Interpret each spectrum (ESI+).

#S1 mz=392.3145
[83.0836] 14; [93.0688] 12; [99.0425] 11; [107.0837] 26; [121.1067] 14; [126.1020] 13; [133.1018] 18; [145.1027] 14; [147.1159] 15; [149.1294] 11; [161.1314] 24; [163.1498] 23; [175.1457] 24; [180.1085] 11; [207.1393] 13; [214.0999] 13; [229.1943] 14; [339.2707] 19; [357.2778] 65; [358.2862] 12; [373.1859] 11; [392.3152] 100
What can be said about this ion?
Ion formula C24H42NO3+; adduct and structure open. Retention time: 3.0 min.

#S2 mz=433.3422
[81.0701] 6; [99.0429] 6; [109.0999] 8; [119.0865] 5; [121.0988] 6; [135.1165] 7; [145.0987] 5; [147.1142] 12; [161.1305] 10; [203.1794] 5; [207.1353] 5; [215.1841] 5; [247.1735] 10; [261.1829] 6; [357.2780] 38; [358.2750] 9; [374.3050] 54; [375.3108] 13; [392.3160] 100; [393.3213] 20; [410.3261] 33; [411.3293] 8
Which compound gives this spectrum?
Fragments with one fitting formula: 135.1165 C10H15+, 81.0701 C6H9+. Ranked ion formulas (unconfirmed): C26H45N2O3+ (score 0.15, explains 70%). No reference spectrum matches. Retention time: 3.2 min.

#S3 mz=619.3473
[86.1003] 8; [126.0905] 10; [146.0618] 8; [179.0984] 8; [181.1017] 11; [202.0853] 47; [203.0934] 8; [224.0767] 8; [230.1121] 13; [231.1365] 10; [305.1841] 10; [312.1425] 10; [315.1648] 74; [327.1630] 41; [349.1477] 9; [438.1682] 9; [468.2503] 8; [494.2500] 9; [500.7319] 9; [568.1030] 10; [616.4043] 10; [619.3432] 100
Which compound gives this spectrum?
[M+Na]+ of C33H48N4O6, probably Stercobilinogen, CCC1C(=O)NC(Cc2[nH]c(Cc3[nH]c(CC4NC(=O)C(C)C4CC)c(C)c3CCC(=O)O)c(CCC(=O)O)c2C)C1C. This scan alone may not settle the call. Confidence 0.71. Retention time: 3.7 min.
Peak assignments: 619.3432 precursor; 231.1365 C15H19O2+; 224.0767 C11H11N3NaO+; 202.0853 C12H12NO2+; 126.0905 C7H12NO+
Candidates for C33H48N4O6 [M+Na]+, with the chance of each: Stercobilinogen, CCC1C(=O)NC(Cc2[nH]c(Cc3[nH]c(CC4NC(=O)C(C)C4CC)c(C)c3CCC(=O)O)c(CCC(=O)O)c2C)C1C 0.71; other 0.29

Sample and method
Organism: Homo sapiens
MS platform: maXis
Study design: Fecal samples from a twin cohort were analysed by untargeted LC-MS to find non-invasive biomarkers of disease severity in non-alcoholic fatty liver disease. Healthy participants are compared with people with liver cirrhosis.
Sample metadata: extract: methanol-water (1:1); method: reverse phase C18, ESI positive, maXis II; clinical group: healthy; material: feces
Project: twin study
MassIVE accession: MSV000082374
